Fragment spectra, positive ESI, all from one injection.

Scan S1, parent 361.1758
163.0736	107	C10H11O2+
212.1053	103	C14H14NO+
227.1181	155	C14H15N2O+
255.1132	331	C15H15N2O2+
297.1234	528	C17H17N2O3+ loss of C2H8O2
298.1232	116
315.1335	999	C17H19N2O4+ loss of C2H6O
343.1668	114	C19H23N2O4+ loss of H2O
349.0015	103
361.1765	603	C19H25N2O5+ (precursor)
Result: Tentative composition C19H25N2O5+. Estimated probability 0.68. RT = 3.7 min

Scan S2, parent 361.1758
227.0820	205	C13H11N2O2+
227.1113	144
228.1215	200	C11H18NO4+
255.1153	797
256.1177	155
297.1225	999	C17H17N2O3+ loss of C2H8O2
315.1334	402	C17H19N2O4+ loss of C2H6O
343.1657	368	C19H23N2O4+ loss of H2O
350.0114	136
361.1731	565	C19H25N2O5+ (precursor)
Result: C19H25N2O5+; most likely C19H24N2O5 as [M+H]+. No structure assigned. Estimated probability 0.76. RT = 3.7 min.
Candidates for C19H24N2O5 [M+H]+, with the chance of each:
- CCOC(=O)C(=NO)C1=NC2(CCCC2)Cc2cc(OC)c(OC)cc21, p=0.46
- CCOC(=O)c1cnc2c(OC)cccc2c1NCCCCCC(=O)O, p=0.05
- not listed, p=0.49

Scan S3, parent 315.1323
105.0344	122	C7H5O+
149.0591	999	C9H9O2+
150.0605	82
211.0948	70	C11H15O4+
227.1198	237
255.1113	168	C15H15N2O2+ loss of C2H4O2
269.1254	118
287.1409	150
297.1247	165	C17H17N2O3+ loss of H2O
315.1349	359	C17H19N2O4+ (precursor)
Result: C17H19N2O4+; most likely C17H18N2O4 as [M+H]+. No structure assigned. Estimated probability 0.74. RT = 3.8 min

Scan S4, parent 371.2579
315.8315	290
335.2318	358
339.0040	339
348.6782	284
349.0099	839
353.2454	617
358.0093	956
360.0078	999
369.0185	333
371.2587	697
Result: Composition C24H35O3+; not identified further. A better scan would help confirm this. Some main peaks are unassigned, so the spectrum may be mixed. RT = 3.9 min

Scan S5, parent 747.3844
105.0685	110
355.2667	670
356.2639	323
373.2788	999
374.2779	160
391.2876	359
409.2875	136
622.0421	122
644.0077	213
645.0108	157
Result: Tentative composition C36H59O16+. A better scan would help confirm this. Some main peaks are unassigned, so the spectrum may be mixed. RT = 3.9 min

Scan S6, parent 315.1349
149.0390	155
149.0599	999	C9H9O2+
150.0587	116
212.0776	116
227.1163	279	C14H15N2O+ loss of C3H4O3
255.1149	369
269.1299	170
287.1345	155
297.1193	187
315.1382	146
Result: C17H19N2O4+; most likely C17H18N2O4 as [M+H]+. No structure assigned. Estimated probability 0.80. RT = 4.0 min

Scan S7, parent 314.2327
85.0286	185	C4H5O2+
149.0594	999	C9H9O2+
152.0764	46
159.0785	44
169.1231	48	C10H17O2+
172.0985	48
235.0965	43
279.1591	48
305.1629	43
314.2318	97	C17H32NO4+ (precursor)
Result: Composition C17H32NO4+; not identified further. A better scan would help confirm this. Estimated probability 0.96. RT = 4.0 min

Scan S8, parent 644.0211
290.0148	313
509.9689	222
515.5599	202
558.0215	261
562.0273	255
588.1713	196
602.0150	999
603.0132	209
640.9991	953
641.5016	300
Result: Precursor loses C3H2O3 to 558.0215. RT = 4.1 min

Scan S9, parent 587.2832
180.1077	165
343.1735	812	C18H23N4O3+
344.1706	212
462.1981	292	C26H28N3O5+
463.2045	342
464.2132	202	C26H30N3O5+
465.2266	327
558.0191	168
585.2732	688
587.2854	999	C33H39N4O6+ (precursor)
Result: C33H39N4O6+; most likely C33H38N4O6 as [M+H]+. No structure assigned. A better scan would help confirm this. Estimated probability 0.82. RT = 4.2 min.
Candidates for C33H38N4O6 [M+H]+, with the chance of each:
- C=CC1=C(C)C(Cc2[nH]c(C=c3[nH]c(=CC4=NC(=O)C(C)C4=CC)c(C)c3CCC(=O)O)c(CCC(=O)O)c2C)NC1=O, p=0.38
- not listed, p=0.62

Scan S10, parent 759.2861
209.1046	78
297.1213	400	C17H17N2O3+
298.1252	123
354.1677	92
437.2294	84
450.7029	84
452.9911	89
583.2488	340
737.8143	99
759.2911	999	C39H43N4O12+ (precursor)
Result: C39H43N4O12+; most likely C39H42N4O12 as [M+H]+. No structure assigned. A better scan would help confirm this. Estimated probability 0.79. RT = 4.3 min

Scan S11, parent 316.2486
85.0312	136
91.0532	64	C7H7+
105.0330	88	C7H5O+
149.0597	999	C9H9O2+
150.0661	83
173.1472	64
198.0496	93
245.2313	91
258.9874	64
316.2505	417	C17H34NO4+ (precursor)
Result: Composition C17H34NO4+; not identified further. A better scan would help confirm this. Estimated probability 0.98. RT = 4.3 min

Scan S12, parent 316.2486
85.0288	211	C4H5O2+
105.0327	106	C7H5O+
149.0588	778	C9H9O2+
150.0560	74
185.1026	72
187.0755	102
224.9145	78
256.1520	78
257.1763	185
316.2483	999	C17H34NO4+ (precursor)
Result: Tentative composition C17H34NO4+. Class: Fatty Acyls. Estimated probability 0.84. RT = 4.3 min

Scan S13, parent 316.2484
85.0255	170
131.0215	46
149.0600	999	C9H9O2+
150.0657	152
228.0652	41
257.1743	179	C14H25O4+ loss of C3H9N
277.1276	41
316.2479	953	C17H34NO4+ (precursor)
Result: Composition C17H34NO4+; not identified further. A better scan would help confirm this. Estimated probability 0.94. RT = 4.4 min

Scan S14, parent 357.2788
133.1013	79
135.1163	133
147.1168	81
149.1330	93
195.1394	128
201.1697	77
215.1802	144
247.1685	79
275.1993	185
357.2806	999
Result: Composition C24H37O2+; not identified further. RT = 4.4 min

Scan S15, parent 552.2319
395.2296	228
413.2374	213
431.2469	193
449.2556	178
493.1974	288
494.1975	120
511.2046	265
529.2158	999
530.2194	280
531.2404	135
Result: No confident match or formula. RT = 4.4 min

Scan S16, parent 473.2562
117.9988	104
161.0938	86
175.1111	80	C12H15O+
193.1222	122	C12H17O2+
289.3400	104
339.2655	136
357.2798	999	C21H41O2S+
358.2813	125
375.2352	89
406.7698	86
Result: C24H41O7S+; most likely C24H40O7S as [M+H]+. No structure assigned. Estimated probability 0.77. RT = 4.4 min

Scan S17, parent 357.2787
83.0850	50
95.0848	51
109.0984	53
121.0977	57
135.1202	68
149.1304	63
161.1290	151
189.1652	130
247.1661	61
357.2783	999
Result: Tentative composition C24H37O2+. RT = 4.4 min

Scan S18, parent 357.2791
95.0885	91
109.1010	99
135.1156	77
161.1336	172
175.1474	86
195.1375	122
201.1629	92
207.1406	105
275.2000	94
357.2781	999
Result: Composition C24H37O2+; not identified further. RT = 4.4 min

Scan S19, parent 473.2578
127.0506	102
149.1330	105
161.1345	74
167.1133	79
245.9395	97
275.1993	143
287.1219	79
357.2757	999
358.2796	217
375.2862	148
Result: C24H41O7S+; most likely C24H40O7S as [M+H]+. No structure assigned. Some main peaks are unassigned, so the spectrum may be mixed. RT = 4.5 min

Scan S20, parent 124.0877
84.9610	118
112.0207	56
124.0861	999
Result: Tentative composition C6H10N3+. A better scan would help confirm this. RT = 4.6 min

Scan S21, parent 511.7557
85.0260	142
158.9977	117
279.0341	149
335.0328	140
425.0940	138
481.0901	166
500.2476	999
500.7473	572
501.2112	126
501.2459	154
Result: No annotation. RT = 4.6 min

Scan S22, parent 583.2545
199.0216	75
237.0928	116
269.1283	89	C16H17N2O2+
297.1231	722	C17H17N2O3+
299.1427	71	C22H19O+
330.1662	68	C14H24N3O6+
344.1797	71	C15H26N3O6+
367.3340	73
558.0084	82
583.2579	999	C33H35N4O6+ (precursor)
Result: Tentative composition C33H35N4O6+. Estimated probability 0.66. RT = 4.7 min

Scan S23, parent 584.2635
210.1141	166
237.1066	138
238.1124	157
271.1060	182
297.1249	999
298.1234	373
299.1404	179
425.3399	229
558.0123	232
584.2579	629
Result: Tentative composition C33H35N4O6+. The selected precursor is its M+1 isotope peak. Estimated probability 0.67. RT = 4.7 min

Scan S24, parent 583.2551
227.1162	54	C14H15N2O+
269.1280	68	C16H17N2O2+
297.1261	347	C22H17O+
298.1283	130
299.1413	84	C22H19O+
371.6799	46
489.4376	49
511.2431	47
525.7051	47
583.2559	999	C33H35N4O6+ (precursor)
Result: C33H35N4O6+; most likely C33H34N4O6 as [M+H]+. No structure assigned. Estimated probability 0.80. RT = 4.7 min

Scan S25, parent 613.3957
141.0169	87	C6H5O4+
159.0291	113	C6H7O5+
365.3225	170
383.2750	74	C22H39O5+
383.3297	999	C27H43O+
384.3304	194
401.3389	213	C27H45O2+
559.3676	104
577.3745	177	C33H53O8+ loss of 2 H2O
578.3749	93
Result: Tentatively cholestane-3,7,12,25-tetrol-3-glucuronide, CC(CCCC(C)(C)O)C1CCC2C3C(O)CC4CC(OC5OC(C(=O)O)C(O)C(O)C5O)CCC4(C)C3CC(O)C12C or a related isomer (C33H56O10, [M+H]+). Estimated probability 0.50. RT = 4.8 min.
Candidates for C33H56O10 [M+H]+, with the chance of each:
- cholestane-3,7,12,25-tetrol-3-glucuronide, CC(CCCC(C)(C)O)C1CCC2C3C(O)CC4CC(OC5OC(C(=O)O)C(O)C(O)C5O)CCC4(C)C3CC(O)C12C, p=0.19
- not listed, p=0.81

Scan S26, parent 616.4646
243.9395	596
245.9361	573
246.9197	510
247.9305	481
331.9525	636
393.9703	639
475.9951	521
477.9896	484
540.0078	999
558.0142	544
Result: Tentative composition C30H66NO11+. A better scan would help confirm this. Some main peaks are unassigned, so the spectrum may be mixed. RT = 4.9 min

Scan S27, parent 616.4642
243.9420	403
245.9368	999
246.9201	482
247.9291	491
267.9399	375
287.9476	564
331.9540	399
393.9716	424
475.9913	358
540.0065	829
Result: Tentative composition C30H66NO11+. A better scan would help confirm this. Some main peaks are unassigned, so the spectrum may be mixed. RT = 4.9 min

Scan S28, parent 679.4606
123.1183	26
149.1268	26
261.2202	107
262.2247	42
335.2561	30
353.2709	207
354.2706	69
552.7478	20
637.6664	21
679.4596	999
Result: Tentative composition C33H68NaO12+. Another ion of the same compound would help confirm this. RT = 5.1 min

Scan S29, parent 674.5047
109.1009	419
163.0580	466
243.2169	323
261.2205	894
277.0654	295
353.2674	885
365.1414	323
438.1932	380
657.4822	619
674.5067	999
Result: Tentative composition C33H72NO12+. A better scan would help confirm this. RT = 5.1 min

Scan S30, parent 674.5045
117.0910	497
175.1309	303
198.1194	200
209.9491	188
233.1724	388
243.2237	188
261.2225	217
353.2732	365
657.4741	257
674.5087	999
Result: Tentative composition C33H72NO12+. A better scan would help confirm this. RT = 5.2 min

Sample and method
Species: Homo sapiens
Instrument: impact
Sample metadata: material: feces; method: C18 reverse phase, ESI positive, Maxis Impact HD; time: day 2; extract: ethanol-water (9:1); clinical group: healthy
Dataset: Malawi Legume Study
Tags: Stool, metabolomics
